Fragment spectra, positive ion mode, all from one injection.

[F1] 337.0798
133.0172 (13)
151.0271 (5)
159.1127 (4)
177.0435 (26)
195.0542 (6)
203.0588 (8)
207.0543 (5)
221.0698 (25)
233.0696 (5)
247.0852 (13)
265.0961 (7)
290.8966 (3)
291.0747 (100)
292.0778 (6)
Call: Likely metal adduct ion. (p = 0.57). RT 0.8 min.

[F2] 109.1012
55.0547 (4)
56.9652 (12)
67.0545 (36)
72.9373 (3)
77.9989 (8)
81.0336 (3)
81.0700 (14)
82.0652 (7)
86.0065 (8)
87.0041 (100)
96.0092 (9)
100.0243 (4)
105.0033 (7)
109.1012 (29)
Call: Ion formula C8H13+; adduct and structure open. This scan alone may not settle the call. Some main peaks are unassigned, so the spectrum may be mixed. RT 0.9 min.

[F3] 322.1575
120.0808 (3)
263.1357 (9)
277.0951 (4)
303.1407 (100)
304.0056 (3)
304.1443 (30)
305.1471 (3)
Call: Tentative composition C19H20N3O2+. RT 1.0 min.

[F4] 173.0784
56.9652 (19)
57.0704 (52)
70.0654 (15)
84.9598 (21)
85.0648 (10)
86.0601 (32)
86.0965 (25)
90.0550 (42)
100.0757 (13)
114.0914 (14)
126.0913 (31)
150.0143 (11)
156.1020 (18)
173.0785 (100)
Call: Small ions: 100.0757 C5H10NO+, 70.0654 C4H8N+, 57.0704 C4H9+. RT 1.0 min.

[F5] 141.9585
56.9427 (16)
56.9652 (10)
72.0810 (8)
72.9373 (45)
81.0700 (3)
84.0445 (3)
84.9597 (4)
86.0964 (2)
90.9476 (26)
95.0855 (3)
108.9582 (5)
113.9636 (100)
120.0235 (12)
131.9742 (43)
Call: Likely inorganic or metal-containing ion. (p = 0.80). RT 0.9 min.

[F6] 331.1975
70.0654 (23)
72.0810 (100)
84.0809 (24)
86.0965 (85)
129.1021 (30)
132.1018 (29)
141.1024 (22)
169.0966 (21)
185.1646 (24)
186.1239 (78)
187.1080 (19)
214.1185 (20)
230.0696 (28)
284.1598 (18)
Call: Tentatively Asn-Val-Val, CC(C)C(NC(=O)C(NC(=O)C(N)CC(N)=O)C(C)C)C(=O)O or a related isomer (C14H26N4O5, [M+H]+). Class: Polypeptides. This scan alone may not settle the call. (p = 0.52). RT 0.8 min.
Possible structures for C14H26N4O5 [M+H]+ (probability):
- Asn-Val-Val, CC(C)C(NC(=O)C(NC(=O)C(N)CC(N)=O)C(C)C)C(=O)O 0.34
- none of these 0.66
Annotated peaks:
- 70.0654 = C4H8N+
- 72.0810 = C4H10N+
- 84.0809 = C5H10N+
- 86.0965 = C5H12N+
- 129.1021 = C6H13N2O+
- 132.1018 = C6H14NO2+
- 141.1024 = C7H13N2O+
- 169.0966 = C8H13N2O2+
- 185.1646 = C10H21N2O+
- 186.1239 = C8H16N3O2+
- 187.1080 = C8H15N2O3+
- 214.1185 = C9H16N3O3+
- 284.1598 = C13H22N3O4+ loss of CH5NO

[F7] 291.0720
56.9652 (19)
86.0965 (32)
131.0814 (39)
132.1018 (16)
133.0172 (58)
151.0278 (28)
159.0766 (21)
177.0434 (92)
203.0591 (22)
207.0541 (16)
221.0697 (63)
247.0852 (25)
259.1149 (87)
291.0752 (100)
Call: Likely calcium adduct ion: CaC8H20O7Na+. (p = 0.53). RT 0.8 min.

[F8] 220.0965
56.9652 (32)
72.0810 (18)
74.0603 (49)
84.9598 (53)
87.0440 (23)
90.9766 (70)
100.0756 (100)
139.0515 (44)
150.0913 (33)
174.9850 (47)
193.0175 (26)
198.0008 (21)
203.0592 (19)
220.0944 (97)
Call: Small ions: 150.0913 C9H12NO+, 100.0756 C5H10NO+, 87.0440 C4H7O2+, 74.0603 C3H8NO+, 72.0810 C4H10N+. RT 0.9 min.

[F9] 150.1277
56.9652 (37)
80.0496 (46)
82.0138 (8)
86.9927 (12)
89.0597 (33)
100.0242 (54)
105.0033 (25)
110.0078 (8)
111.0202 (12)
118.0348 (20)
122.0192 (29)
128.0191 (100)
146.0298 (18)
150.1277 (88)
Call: Tentative composition C10H16N+. Some main peaks are unassigned, so the spectrum may be mixed. RT 1.0 min.

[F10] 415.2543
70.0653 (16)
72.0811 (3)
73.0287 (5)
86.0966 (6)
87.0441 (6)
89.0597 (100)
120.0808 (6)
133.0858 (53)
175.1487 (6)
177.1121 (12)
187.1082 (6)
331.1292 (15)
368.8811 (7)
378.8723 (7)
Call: Formula candidates: C19H35N4O6+ (79% of fragment height). Small ions: 120.0808 C8H10N+, 89.0597 C4H9O2+, 87.0441 C4H7O2+, 86.0966 C5H12N+, 73.0287 C3H5O2+, 70.0653 C4H8N+. RT 0.9 min.

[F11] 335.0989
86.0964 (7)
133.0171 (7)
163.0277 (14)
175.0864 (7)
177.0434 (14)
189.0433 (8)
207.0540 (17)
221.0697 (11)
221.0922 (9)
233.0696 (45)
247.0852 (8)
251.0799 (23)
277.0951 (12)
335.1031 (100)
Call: Likely calcium adduct ion: CaC10H21N3O7+. (p = 0.58). RT 0.9 min.

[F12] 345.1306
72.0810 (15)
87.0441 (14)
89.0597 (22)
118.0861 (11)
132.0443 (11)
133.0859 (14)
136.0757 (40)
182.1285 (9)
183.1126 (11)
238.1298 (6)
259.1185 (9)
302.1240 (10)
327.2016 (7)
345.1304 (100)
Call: Losses from the precursor: HNCO to 302.1240. Small ions: 136.0757 C8H10NO+, 118.0861 C5H12NO2+, 89.0597 C4H9O2+, 87.0441 C4H7O2+, 72.0810 C4H10N+. RT 0.9 min.

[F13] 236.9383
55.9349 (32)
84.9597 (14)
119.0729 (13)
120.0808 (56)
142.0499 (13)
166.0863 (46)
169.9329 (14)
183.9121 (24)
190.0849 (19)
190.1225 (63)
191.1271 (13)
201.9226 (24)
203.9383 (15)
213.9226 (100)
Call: Likely iron adduct ion: FeC4H7NO5S+. (p = 0.66). RT 0.9 min.

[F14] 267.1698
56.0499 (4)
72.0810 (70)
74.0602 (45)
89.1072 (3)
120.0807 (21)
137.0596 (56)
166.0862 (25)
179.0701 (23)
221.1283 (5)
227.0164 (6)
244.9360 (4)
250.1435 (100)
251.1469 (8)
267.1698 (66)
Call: [M+H]+ of C14H22N2O3; best candidate, uncertain: COc1cc(CCC(=O)NCCCCN)ccc1O. (p = 0.51). RT 1.0 min.
Possible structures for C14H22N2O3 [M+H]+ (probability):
- COc1cc(CCC(=O)NCCCCN)ccc1O 0.51
- COc1ccc(CCC(=O)NCCCCN)cc1O (in silico) 0.04
- none of these 0.45
Annotated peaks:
- 56.0499 = C3H6N+
- 72.0810 = C4H10N+
- 74.0602 = C3H8NO+
- 120.0807 = C8H10N+
- 137.0596 = C8H9O2+
- 166.0862 = C9H12NO2+
- 179.0701 = C10H11O3+ loss of C4H12N2
- 221.1283 = C12H17N2O2+ loss of C2H6O
- 250.1435 = C14H20NO3+ loss of NH3
- 267.1698 = precursor

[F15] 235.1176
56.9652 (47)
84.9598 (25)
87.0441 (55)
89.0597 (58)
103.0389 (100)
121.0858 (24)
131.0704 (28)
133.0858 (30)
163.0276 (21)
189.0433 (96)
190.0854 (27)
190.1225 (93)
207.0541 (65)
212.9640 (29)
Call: Losses from the precursor: C6H10O4 to 89.0597. Small ions: 131.0704 C6H11O3+, 121.0858 C5H13O3+, 103.0389 C4H7O3+, 89.0597 C4H9O2+, 87.0441 C4H7O2+. RT 0.8 min.

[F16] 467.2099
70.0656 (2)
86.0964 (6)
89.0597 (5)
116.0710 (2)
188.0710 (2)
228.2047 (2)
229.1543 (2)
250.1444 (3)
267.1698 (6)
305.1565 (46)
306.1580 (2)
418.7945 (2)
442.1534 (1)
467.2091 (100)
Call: Losses from the precursor: C6H10O5 to 305.1565. Small ions: 116.0710 C5H10NO2+, 89.0597 C4H9O2+, 86.0964 C5H12N+. RT 1.0 min.

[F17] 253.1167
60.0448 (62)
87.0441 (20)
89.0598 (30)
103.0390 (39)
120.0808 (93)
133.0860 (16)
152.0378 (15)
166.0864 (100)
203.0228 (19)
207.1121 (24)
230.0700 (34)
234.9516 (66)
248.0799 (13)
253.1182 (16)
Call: Tentatively Ser-phe, NC(CO)C(=O)NC(Cc1ccccc1)C(=O)O or a related isomer (C12H16N2O4, [M+H]+). (p = 0.52). RT 1.0 min.
Possible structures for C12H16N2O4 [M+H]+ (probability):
- Ser-phe, NC(CO)C(=O)NC(Cc1ccccc1)C(=O)O 0.52
- none of these 0.48
Annotated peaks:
- 60.0448 = C2H6NO+
- 87.0441 = C4H7O2+
- 89.0598 = C4H9O2+
- 103.0390 = C4H7O3+
- 120.0808 = C8H10N+
- 166.0864 = C9H12NO2+ loss of C3H5NO2
- 207.1121 = C11H15N2O2+ loss of CH2O2
- 253.1182 = precursor

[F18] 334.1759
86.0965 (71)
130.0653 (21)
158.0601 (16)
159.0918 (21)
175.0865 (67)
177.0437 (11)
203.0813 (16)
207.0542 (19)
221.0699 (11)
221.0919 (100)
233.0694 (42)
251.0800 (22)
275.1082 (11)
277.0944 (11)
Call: C17H24N3O4+; most likely C17H23N3O4 as [M+H]+. No structure assigned. (p = 0.85). RT 0.8 min.
Annotated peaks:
- 86.0965 = C5H12N+
- 130.0653 = C9H8N+
- 158.0601 = C10H8NO+
- 159.0918 = C10H11N2+
- 175.0865 = C10H11N2O+
- 203.0813 = C11H11N2O2+
- 221.0699 = C14H9N2O+
- 221.0919 = C11H13N2O3+

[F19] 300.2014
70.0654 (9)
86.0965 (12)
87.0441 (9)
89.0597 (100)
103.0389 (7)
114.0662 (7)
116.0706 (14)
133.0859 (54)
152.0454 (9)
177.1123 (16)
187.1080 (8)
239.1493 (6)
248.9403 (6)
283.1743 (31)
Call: Likely Hexaethylene glycol, OCCOCCOCCOCCOCCOCCO or a close isomer (C12H26O7, [M+NH4]+). Class: Organooxygen compounds. (p = 0.80). RT 0.9 min.
Possible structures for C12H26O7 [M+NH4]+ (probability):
- Hexaethylene glycol, OCCOCCOCCOCCOCCOCCO 0.47
- none of these 0.53
Annotated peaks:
- 87.0441 = C4H7O2+
- 89.0597 = C4H9O2+
- 103.0389 = C4H7O3+
- 239.1493 = C10H23O6+ loss of C2H7NO
- 283.1743 = C12H27O7+ loss of NH3

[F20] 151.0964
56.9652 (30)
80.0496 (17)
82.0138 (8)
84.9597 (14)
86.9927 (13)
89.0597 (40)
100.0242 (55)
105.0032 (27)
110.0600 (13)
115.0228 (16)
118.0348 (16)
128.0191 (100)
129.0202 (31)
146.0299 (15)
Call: C6H15O4+; most likely C6H14O4 as [M+H]+. No structure assigned. Some main peaks are unassigned, so the spectrum may be mixed. RT 0.9 min.

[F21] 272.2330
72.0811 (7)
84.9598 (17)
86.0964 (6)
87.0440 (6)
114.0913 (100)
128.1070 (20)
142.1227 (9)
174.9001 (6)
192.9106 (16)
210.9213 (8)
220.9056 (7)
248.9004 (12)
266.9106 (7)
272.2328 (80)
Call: Tentative composition C14H30N3O2+. (p = 0.82). RT 0.9 min.
Annotated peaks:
- 72.0811 = C4H10N+
- 86.0964 = C5H12N+
- 87.0440 = C4H7O2+
- 114.0913 = C6H12NO+
- 128.1070 = C7H14NO+
- 142.1227 = C8H16NO+
- 272.2328 = precursor

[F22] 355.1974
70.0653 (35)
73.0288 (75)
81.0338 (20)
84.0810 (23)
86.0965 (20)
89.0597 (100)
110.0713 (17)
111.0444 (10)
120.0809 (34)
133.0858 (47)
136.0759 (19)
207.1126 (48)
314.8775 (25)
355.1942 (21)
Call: Formula candidates: C16H27N4O5+ (89% of fragment height). Small ions: 136.0759 C8H10NO+, 120.0809 C8H10N+, 111.0444 C6H7O2+, 110.0713 C5H8N3+, 89.0597 C4H9O2+, 86.0965 C5H12N+, 84.0810 C5H10N+, 81.0338 C5H5O+, 73.0288 C3H5O2+, 70.0653 C4H8N+. RT 0.9 min.

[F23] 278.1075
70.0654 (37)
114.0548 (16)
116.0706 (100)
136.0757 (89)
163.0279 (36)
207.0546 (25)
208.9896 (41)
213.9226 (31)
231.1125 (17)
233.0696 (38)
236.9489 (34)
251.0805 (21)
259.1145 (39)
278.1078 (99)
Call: Small ions: 136.0757 C8H10NO+, 116.0706 C5H10NO2+, 114.0548 C5H8NO2+, 70.0654 C4H8N+. RT 0.8 min.

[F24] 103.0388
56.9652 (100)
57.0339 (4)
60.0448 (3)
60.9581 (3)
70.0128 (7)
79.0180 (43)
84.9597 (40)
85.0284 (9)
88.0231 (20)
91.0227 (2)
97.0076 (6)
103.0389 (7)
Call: Tentative composition C4H7O3+. Some main peaks are unassigned, so the spectrum may be mixed. RT 0.9 min.

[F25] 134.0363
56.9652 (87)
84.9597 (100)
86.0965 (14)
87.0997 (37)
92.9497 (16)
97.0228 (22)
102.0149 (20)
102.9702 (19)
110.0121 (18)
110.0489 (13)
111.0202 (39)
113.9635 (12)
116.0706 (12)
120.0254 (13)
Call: Likely calcium adduct ion: CaC2H10N2O2+. (p = 0.78). RT 1.0 min.

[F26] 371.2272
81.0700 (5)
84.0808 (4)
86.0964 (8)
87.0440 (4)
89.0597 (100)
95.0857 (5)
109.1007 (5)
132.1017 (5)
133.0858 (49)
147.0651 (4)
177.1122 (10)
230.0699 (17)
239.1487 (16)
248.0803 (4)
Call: Likely Octaethylene glycol, OCCOCCOCCOCCOCCOCCOCCOCCO or a close isomer (C16H34O9, [M+H]+). (p = 0.86). RT 0.8 min.
Possible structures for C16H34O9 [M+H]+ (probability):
- Octaethylene glycol, OCCOCCOCCOCCOCCOCCOCCOCCO 0.43
- none of these 0.57
Annotated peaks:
- 81.0700 = C6H9+
- 87.0440 = C4H7O2+
- 89.0597 = C4H9O2+
- 95.0857 = C7H11+
- 109.1007 = C8H13+
- 177.1122 = C8H17O4+
- 239.1487 = C10H23O6+

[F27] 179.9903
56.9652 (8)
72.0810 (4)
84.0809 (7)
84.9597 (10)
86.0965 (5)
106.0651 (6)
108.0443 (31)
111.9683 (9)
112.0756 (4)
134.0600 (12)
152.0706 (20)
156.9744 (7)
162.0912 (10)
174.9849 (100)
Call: Not annotated. RT 1.0 min.

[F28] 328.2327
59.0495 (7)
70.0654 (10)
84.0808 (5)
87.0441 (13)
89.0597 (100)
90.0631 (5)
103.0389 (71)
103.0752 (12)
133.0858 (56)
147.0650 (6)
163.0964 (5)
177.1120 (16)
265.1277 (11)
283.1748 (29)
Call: C14H34NO7+; most likely C14H30O7 as [M+NH4]+. No structure assigned. Class: Organooxygen compounds. (p = 0.87). RT 0.9 min.
Possible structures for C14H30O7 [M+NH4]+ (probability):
- CCOCCOCCOCCOCCOCCOCCO 0.38
- CCC(O)COCCOCCOCCOCCOCCO 0.04
- none of these 0.58
Annotated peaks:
- 59.0495 = C3H7O+
- 87.0441 = C4H7O2+
- 89.0597 = C4H9O2+
- 103.0389 = C4H7O3+
- 103.0752 = C5H11O2+
- 147.0650 = C6H11O4+
- 163.0964 = C7H15O4+
- 177.1120 = C8H17O4+
- 283.1748 = C12H27O7+ loss of C2H7N

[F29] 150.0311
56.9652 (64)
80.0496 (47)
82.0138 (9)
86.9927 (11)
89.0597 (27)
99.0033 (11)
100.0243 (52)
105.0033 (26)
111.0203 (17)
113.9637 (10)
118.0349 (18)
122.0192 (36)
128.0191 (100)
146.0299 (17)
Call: Small ions: 89.0597 C4H9O2+. RT 1.0 min.

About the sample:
Species: Homo sapiens
MS platform: Q Exactive
Study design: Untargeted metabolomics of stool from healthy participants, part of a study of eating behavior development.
Clinical group: healthy
Method: C18 RP-UHPLC, Q Exactive, positive mode
Material: stool
Extract: ethanol-water (9:1)
Data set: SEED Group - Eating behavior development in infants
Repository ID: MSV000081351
